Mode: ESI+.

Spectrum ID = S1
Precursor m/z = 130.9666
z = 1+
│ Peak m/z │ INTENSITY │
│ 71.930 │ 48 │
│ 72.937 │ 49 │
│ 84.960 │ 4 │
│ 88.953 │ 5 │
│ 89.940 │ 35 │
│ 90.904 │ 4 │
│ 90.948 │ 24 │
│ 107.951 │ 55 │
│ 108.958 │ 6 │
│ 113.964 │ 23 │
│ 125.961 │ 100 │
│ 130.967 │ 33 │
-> Likely inorganic or metal-containing ion. Observed at 4 s.

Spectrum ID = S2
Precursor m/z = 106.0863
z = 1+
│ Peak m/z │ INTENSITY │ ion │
│ 58.066 │ 7 │ C3H8N+ │
│ 60.045 │ 4 │  │
│ 64.928 │ 9 │  │
│ 70.065 │ 78 │ C4H8N+ │
│ 88.076 │ 100 │ C4H10NO+ │
│ 88.953 │ 9 │  │
│ 97.008 │ 8 │  │
│ 106.086 │ 80 │ precursor │
-> [M+H]+ of C4H11NO2; probably Diethanolamine, OCCNCCO or a near isomer. Likely class: Organonitrogen compounds. Observed at 18 s.
Candidates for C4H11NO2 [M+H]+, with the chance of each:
  0.43 Diethanolamine, OCCNCCO
  0.57 something else

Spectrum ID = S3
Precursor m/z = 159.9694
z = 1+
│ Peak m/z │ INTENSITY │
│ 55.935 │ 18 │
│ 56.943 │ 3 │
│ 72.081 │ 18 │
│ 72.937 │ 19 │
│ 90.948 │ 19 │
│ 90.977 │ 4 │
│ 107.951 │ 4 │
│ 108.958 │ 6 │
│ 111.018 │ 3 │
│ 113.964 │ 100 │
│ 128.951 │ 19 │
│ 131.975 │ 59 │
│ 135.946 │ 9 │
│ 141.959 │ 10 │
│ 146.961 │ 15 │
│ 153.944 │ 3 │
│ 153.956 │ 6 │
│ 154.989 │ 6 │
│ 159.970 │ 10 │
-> Likely inorganic or metal-containing ion. Observed at 8 s.

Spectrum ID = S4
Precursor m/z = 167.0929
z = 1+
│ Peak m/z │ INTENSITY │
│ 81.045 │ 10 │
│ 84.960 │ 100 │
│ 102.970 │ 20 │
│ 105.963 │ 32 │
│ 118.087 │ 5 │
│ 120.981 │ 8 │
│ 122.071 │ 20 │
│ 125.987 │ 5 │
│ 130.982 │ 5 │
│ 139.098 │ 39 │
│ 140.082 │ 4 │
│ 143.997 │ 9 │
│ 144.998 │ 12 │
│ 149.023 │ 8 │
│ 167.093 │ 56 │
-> Ion formula probably C7H11N4O+. Some main peaks are unassigned, so the spectrum may be mixed. Observed at 19 s.

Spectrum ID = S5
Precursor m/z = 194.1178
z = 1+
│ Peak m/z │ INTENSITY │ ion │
│ 58.066 │ 15 │ C3H8N+ │
│ 107.049 │ 2 │  │
│ 135.044 │ 54 │ C8H7O2+ │
│ 194.118 │ 100 │ precursor │
-> C11H16NO2+; most likely C11H16NO2 as [M]+. No structure assigned. Observed at 3 s.
Candidates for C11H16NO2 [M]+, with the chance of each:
  0.56 (4-carboxyphenyl)methyl-trimethylazanium, C[N+](C)(C)Cc1ccc(C(=O)O)cc1
  0.06 (3-carboxyphenyl)methyl-trimethylazanium, C[N+](C)(C)Cc1cccc(C(=O)O)c1
  0.38 something else

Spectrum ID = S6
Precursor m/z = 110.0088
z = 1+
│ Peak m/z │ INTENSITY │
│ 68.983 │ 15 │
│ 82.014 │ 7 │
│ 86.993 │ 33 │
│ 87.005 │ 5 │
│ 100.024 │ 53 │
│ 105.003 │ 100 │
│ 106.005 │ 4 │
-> Reads as magnesium adduct ion (MgC3H4NO2+). Observed at 15 s.

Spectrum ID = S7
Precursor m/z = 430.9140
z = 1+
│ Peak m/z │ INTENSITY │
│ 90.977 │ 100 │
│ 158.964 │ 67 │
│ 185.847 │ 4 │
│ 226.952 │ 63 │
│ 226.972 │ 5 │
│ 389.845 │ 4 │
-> Reads as salt cluster ion (C6H6O12Na7+). Observed at 17 s.

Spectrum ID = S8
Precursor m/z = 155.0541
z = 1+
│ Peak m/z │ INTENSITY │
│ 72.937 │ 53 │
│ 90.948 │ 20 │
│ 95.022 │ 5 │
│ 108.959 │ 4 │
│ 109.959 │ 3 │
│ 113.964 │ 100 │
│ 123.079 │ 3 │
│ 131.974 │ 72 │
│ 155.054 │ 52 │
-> Likely inorganic or metal-containing ion. Observed at 19 s.

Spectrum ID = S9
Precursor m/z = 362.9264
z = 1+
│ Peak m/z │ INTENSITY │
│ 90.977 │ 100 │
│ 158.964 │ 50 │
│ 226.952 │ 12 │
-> Reads as salt cluster ion (C5H5O10Na6+). Observed at 16 s.

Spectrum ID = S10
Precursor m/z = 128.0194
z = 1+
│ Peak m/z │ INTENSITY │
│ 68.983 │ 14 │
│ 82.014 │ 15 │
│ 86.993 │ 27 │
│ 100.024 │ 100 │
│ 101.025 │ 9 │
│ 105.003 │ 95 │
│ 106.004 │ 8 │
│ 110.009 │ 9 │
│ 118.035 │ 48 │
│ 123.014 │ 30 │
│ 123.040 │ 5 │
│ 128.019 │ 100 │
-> Reads as magnesium adduct ion (MgC3H6NO3+). Observed at 14 s.

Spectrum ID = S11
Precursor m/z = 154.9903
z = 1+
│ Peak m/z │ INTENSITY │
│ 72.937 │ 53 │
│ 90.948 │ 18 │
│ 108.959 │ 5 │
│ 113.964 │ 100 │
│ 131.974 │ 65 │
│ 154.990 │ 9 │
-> Likely inorganic or metal-containing ion. Observed at 10 s.

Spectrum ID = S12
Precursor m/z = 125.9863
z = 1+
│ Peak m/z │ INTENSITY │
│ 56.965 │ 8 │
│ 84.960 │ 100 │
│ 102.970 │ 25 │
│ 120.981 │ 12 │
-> Reads as calcium adduct ion (CaC3H4NO2+). Observed at 7 s.

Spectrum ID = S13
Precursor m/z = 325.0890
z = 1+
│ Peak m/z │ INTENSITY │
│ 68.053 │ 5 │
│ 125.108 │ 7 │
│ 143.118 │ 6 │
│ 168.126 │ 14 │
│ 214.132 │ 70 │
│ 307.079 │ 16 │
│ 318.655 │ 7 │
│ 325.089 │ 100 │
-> Precursor loses H2O to 307.079. Formula candidates: C11H21N2O5S2+ (81% of fragment height). The first would be C11H20N2O5S2 as [M+H]+. Assuming C11H21N2O5S2+: peaks explained: 307.079 C11H19N2O4S2+, 143.118 C7H15N2O+, 125.108 C7H13N2+. Observed at 22 s.

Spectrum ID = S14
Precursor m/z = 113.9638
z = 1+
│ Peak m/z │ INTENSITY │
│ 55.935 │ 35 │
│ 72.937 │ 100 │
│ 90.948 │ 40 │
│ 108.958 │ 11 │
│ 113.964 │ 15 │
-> Likely inorganic or metal-containing ion. Observed at 5 s.

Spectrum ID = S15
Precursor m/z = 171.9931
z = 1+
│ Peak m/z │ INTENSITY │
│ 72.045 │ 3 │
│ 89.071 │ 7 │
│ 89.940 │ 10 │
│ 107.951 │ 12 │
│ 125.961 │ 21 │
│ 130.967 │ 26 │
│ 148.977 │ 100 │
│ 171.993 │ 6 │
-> Likely inorganic or metal-containing ion. Observed at 5 s.

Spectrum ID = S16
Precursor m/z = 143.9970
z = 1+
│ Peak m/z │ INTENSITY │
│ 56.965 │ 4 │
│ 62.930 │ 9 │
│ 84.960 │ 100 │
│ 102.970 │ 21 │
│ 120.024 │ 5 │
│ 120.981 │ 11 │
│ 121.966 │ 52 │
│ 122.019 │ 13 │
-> Likely inorganic or metal-containing ion. Observed at 3 s.

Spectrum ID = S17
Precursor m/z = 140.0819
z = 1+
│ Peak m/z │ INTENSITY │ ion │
│ 57.935 │ 2 │  │
│ 74.097 │ 22 │  │
│ 81.045 │ 61 │ C4H5N2+ │
│ 100.024 │ 4 │  │
│ 113.964 │ 2 │  │
│ 114.089 │ 2 │  │
│ 116.972 │ 14 │  │
│ 121.040 │ 2 │  │
│ 122.071 │ 43 │ C6H8N3+ │
│ 140.082 │ 100 │ precursor │
-> Ion formula probably C6H10N3O+. This ion alone may not settle the call. Observed at 18 s.

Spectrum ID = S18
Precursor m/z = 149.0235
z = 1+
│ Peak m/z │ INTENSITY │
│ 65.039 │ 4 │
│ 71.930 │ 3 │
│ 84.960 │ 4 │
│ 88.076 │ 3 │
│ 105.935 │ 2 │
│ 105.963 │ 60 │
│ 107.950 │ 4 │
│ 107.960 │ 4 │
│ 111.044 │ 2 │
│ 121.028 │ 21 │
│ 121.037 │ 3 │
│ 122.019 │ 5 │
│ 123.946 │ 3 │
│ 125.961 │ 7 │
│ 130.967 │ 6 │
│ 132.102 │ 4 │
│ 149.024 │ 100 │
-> Ion formula probably C8H5O3+. Observed at 19 s.

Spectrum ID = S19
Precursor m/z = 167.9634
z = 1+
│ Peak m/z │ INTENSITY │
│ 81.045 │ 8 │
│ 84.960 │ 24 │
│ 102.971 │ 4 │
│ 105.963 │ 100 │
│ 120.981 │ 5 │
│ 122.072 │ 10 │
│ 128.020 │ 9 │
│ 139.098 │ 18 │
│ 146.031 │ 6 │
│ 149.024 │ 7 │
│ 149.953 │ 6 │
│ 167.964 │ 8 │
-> Likely inorganic or metal-containing ion. Observed at 16 s.

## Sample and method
Mass spectrometer: Q Exactive
Treatment: iron added
Run type: standard
Data set: Cheese culture extracts 20190516
Tags: cheese, bacteria, siderophore
Repository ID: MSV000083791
